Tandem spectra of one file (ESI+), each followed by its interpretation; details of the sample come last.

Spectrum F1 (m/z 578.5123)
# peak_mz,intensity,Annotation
279.2320,4,
280.2349,3,
293.2475,4,C19H33O2+
307.2614,3,
377.3424,2,
405.3741,3,
435.3489,3,
449.3613,3,
463.3746,2,
525.4664,11,C36H61O2+ loss of 2 H2O + NH3
543.4769,37,C36H63O3+ loss of H2O + NH3
561.4880,100,C36H65O4+ loss of NH3
578.5137,46,precursor
Call: Likely formula C36H64O4 ([M+NH4]+, ion C36H68NO4+). Class: Fatty Acyls. Estimated probability 0.87. It comes off at 4.2 min.
Ranked candidates for C36H64O4 [M+NH4]+: CCCCCCC1C=CC(CCCCCCCC(=O)O)C(C=CCCCCCCCC(=O)O)C1CCCCCC: 30%; CCCCCC=CCC1C(CCCCCC)C=CC(CCCCCCCC(=O)O)C1CCCCCCCC(=O)O: 13%; CCCCCC1C=CC(CCCCCCCCC(=O)O)C(C=CCCCCCCCCC(=O)O)C1CCCCC: 9%; something else: 48%

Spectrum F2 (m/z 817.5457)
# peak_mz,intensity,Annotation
163.1109,9,
179.1066,3,C11H15O2+
184.0734,10,
219.1746,18,C15H23O+
364.1854,2,
470.2310,6,
526.2929,3,
576.2693,13,C32H38N3O7+
632.3347,24,C36H46N3O7+
675.5418,23,
688.3970,55,C40H54N3O7+
697.5317,2,
744.4604,18,C44H62N3O7+ loss of C4H11N
782.5679,72,
800.5216,8,C48H70N3O7+ loss of NH3
817.5476,100,precursor
Call: Best ion formula, uncertain: C48H73N4O7+. This scan alone may not settle the call. Estimated probability 0.69. It comes off at 5.1 min.

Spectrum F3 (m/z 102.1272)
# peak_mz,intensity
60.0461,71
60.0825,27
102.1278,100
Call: Best ion formula, uncertain: C6H16N+. It comes off at 5.0 min.

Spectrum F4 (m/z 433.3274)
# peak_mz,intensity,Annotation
71.0872,35,
85.1011,12,C6H13+
88.1123,8,
119.0846,29,C9H11+
135.0757,3,
149.0239,100,C8H5O3+
151.0899,11,
155.0721,9,
178.9590,11,
209.0805,3,
275.1603,12,
276.9683,12,
289.1837,15,
293.1852,4,
416.2191,14,
Call: Likely formula C27H44O4 ([M+H]+, ion C27H45O4+). Estimated probability 0.77. It comes off at 5.0 min.

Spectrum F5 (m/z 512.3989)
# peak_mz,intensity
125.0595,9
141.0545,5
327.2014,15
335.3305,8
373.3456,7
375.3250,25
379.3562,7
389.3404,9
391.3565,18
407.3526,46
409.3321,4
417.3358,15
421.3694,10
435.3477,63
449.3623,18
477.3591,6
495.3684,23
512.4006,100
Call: Candidate ion formulas, none certain: C29H54NO6+ 0.45. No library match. It comes off at 4.9 min.

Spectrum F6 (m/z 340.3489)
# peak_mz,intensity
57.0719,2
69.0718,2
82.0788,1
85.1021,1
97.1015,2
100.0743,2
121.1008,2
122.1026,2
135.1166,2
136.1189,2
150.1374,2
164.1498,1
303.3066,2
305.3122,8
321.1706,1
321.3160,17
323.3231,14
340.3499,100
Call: Neutral losses: NH3 to 323.3231, H2O + NH3 to 305.3122. Fragments with one fitting formula: 135.1166 C10H15+, 97.1015 C7H13+, 85.1021 C6H13+. Formula: undetermined. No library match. It comes off at 4.5 min.

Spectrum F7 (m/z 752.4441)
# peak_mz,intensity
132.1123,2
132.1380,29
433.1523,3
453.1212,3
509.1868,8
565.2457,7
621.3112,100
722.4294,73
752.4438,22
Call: Neutral losses: CH2O to 722.4294. Fragments with one fitting formula: 132.1380 C7H18NO+. Candidate ion formulas, none certain: C36H66NO15+ 0.27. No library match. It comes off at 4.8 min.

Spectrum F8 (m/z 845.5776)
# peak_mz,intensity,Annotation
163.1110,3,C11H15O+
219.1749,7,C15H23O+
364.1899,2,
413.2644,2,
470.2314,3,C23H37NO7P+
526.2856,4,
576.2700,12,C30H43NO8P+
632.3355,20,C34H51NO8P+
675.5493,4,
688.3937,35,C38H59NO8P+
731.5161,2,
744.4609,11,C42H67NO8P+
757.5463,2,
782.5052,2,
782.5712,10,
800.5198,5,C46H75NO8P+ loss of C2H7N
817.5526,53,C46H78N2O8P+ loss of C2H4
845.5797,100,precursor
Call: Tentatively the lipid PC 40:9 (C48H78NO8P, [M+NH4]+). This scan alone may not settle the call. Estimated probability 0.67. It comes off at 5.2 min.

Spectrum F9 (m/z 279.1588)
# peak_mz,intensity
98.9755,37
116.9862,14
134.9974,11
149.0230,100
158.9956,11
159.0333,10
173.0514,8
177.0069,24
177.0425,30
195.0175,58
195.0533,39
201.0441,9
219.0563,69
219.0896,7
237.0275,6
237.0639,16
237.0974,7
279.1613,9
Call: Ion formula C16H23O4+; adduct and structure open. Possibly formed in the source. Much of the strong signal is not assigned to this ion. It comes off at 5.1 min.

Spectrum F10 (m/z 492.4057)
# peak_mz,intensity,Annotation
60.0813,2,
102.1277,100,C6H16N+
149.0223,3,
251.0453,3,
307.1085,5,
363.1726,13,
391.2796,4,
419.2342,9,
475.2996,14,
478.3534,7,
478.3893,71,C29H52NO4+ loss of CH2
492.4028,29,precursor
Call: Best ion formula, uncertain: C30H54NO4+. Estimated probability 0.50. It comes off at 4.2 min.

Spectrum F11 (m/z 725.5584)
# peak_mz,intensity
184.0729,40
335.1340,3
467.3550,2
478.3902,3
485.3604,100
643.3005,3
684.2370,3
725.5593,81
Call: Best ion formula, uncertain: C41H78N2O6P+. It comes off at 5.0 min.

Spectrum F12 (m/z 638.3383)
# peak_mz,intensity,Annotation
215.1434,5,C15H19O+
223.0517,9,C11H12O3P+
271.2061,12,C19H27O+
279.1149,12,C15H20O3P+
335.1774,18,
397.0614,5,C17H19O7P2+
453.1226,18,C21H27O7P2+
509.1848,45,C25H35O7P2+
565.2471,51,C29H43O7P2+ loss of C4H11N
619.3268,5,
621.3092,100,C33H51O7P2+ loss of NH3
622.3628,11,
622.7686,5,
622.9346,10,
623.1304,9,
623.3182,7,
623.5251,6,
638.3357,11,precursor
Call: Best ion formula, uncertain: C33H54NO7P2+. Estimated probability 0.59. It comes off at 4.7 min.
Ranked candidates for C33H50O7P2 [M+NH4]+: CC(C)(C)c1ccc(OP2OCC3(CO2)COP(=O)(Oc2ccc(C(C)(C)C)cc2C(C)(C)C)OC3)c(C(C)(C)C)c1: 39%; something else: 61%

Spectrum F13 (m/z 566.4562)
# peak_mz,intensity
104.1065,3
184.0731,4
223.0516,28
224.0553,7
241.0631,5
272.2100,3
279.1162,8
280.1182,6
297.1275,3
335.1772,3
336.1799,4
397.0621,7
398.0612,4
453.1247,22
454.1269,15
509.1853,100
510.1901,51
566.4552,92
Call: Best ion formula, uncertain: C30H65NO6P+. It comes off at 4.8 min.

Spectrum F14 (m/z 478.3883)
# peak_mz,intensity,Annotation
88.0757,3,
88.1124,100,C5H14N+
174.1483,4,C9H20NO2+
325.3095,18,C21H41O2+
458.4209,88,
478.3896,44,precursor
Call: Ion formula C29H52NO4+; adduct and structure open. This scan alone may not settle the call. Estimated probability 0.95. It comes off at 5.0 min.

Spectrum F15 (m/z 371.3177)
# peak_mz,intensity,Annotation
55.0570,7,
59.0621,19,
101.0597,9,C5H9O2+
111.0455,15,
129.0538,78,C6H9O3+
147.0650,77,C6H11O4+
171.0963,8,
241.1760,16,
259.1912,38,C14H27O4+
311.1212,9,
326.2946,12,
326.3201,15,
326.3445,33,
350.3346,6,
350.3495,30,
354.3448,12,
365.3178,16,
371.3167,100,precursor
Call: Likely formula C22H42O4 ([M+H]+, ion C22H43O4+). Class: Fatty Acyls. This scan alone may not settle the call. Estimated probability 0.89. It comes off at 4.3 min.
Ranked candidates for C22H42O4 [M+H]+: Di(2-ethylhexyl) adipate, CCCCC(CC)COC(=O)CCCCC(=O)OCC(CC)CCCC: 30%; Dioctyl adipate, CCCCCCCCOC(=O)CCCCC(=O)OCCCCCCCC: 7%; something else: 63%

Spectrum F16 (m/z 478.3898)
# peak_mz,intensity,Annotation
88.0756,3,
88.1130,100,C5H14N+
149.0236,47,C8H5O3+
167.0341,2,
279.1600,2,
391.2850,7,C24H39O4+ loss of C5H13N
478.3904,32,precursor
Call: Best ion formula, uncertain: C29H52NO4+. Estimated probability 0.83. It comes off at 4.2 min.

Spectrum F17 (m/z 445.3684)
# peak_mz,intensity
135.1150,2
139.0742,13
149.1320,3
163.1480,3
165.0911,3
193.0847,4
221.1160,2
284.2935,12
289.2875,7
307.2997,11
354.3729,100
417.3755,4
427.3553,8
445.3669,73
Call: Ion formula C29H49O3+; adduct and structure open. This scan alone may not settle the call. Much of the strong signal is not assigned to this ion. It comes off at 5.1 min.

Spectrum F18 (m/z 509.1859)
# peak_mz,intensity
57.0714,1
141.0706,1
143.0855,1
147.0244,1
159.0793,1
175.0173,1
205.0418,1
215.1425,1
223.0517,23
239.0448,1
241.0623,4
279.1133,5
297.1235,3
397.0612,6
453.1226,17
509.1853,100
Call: Reads as metal adduct ion. Estimated probability 0.66. It comes off at 4.8 min.

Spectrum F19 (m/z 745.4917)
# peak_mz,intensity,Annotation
163.1112,4,
219.1748,100,C15H23O+
672.4030,2,
728.4630,12,C44H62N3O6+ loss of NH3
745.4910,88,precursor
Call: Tentatively CC(C)(C)c1cc(Cn2c(=O)n(Cc3cc(C(C)(C)C)c(O)c(C(C)(C)C)c3)c(=O)n(Cc3cc(C(C)(C)C)c(O)c(C(C)(C)C)c3)c2=O)ccc1O (C44H61N3O6, [M+NH4]+). Class: Benzene and substituted derivatives. Estimated probability 0.67. It comes off at 4.2 min.
Ranked candidates for C44H61N3O6 [M+NH4]+: CC(C)(C)c1cc(Cn2c(=O)n(Cc3cc(C(C)(C)C)c(O)c(C(C)(C)C)c3)c(=O)n(Cc3cc(C(C)(C)C)c(O)c(C(C)(C)C)c3)c2=O)ccc1O: 67%; something else: 33%

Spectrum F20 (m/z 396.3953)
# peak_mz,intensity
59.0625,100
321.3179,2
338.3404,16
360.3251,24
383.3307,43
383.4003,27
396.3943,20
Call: Best ion formula, uncertain: C24H50N3O+. Another ion of the same compound would help confirm this. Much of the strong signal is not assigned to this ion. It comes off at 4.5 min.

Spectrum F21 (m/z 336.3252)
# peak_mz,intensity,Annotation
55.0549,3,C4H7+
69.0713,5,
81.0712,3,C6H9+
95.0883,3,
109.1002,3,C8H13+
123.1188,3,
135.1169,4,C10H15+
137.1311,3,
147.1213,4,
149.0218,6,
149.1324,7,C11H17+
151.0954,3,
161.1289,5,
301.2865,9,
301.3005,4,
319.2687,4,
319.2994,38,C22H39O+ loss of NH3
336.3262,100,precursor
Call: Best ion formula, uncertain: C22H42NO+. The call may need more than this one scan. Estimated probability 0.64. It comes off at 4.3 min.

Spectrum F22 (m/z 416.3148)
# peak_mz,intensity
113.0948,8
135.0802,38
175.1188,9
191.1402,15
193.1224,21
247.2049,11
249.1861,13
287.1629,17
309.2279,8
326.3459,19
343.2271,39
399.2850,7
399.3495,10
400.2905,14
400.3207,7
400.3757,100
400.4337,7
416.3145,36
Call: Best ion formula, uncertain: C26H42NO3+. This scan alone may not settle the call. It comes off at 4.4 min.

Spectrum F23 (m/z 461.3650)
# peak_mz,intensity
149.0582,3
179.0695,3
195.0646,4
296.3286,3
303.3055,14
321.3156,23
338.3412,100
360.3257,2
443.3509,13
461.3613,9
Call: Best ion formula, uncertain: C29H49O4+. This scan alone may not settle the call. It comes off at 4.5 min.

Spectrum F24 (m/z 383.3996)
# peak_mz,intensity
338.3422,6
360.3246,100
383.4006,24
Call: Best ion formula, uncertain: C24H51N2O+. This scan alone may not settle the call. Much of the strong signal is not assigned to this ion. It comes off at 4.5 min.

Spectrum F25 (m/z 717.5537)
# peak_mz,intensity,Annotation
139.0767,1,
184.0728,41,C5H15NO4P+
289.2914,1,
307.2971,2,
307.3129,1,
354.3711,4,C23H48NO+
417.3736,2,C28H49O2+
427.3506,2,C24H47N2O4+
445.2836,1,
445.3681,25,
616.1740,2,
699.5453,2,C39H76N2O6P+ loss of H2O
717.5535,100,precursor
Call: Likely formula C39H77N2O7P ([M+H]+, ion C39H78N2O7P+). This scan alone may not settle the call. Estimated probability 0.83. It comes off at 5.1 min.

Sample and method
Species: Mus musculus
Treatment: maternal Mediterranean high-fat diet, no BPA
Material: plasma
Time: 10 months
Study: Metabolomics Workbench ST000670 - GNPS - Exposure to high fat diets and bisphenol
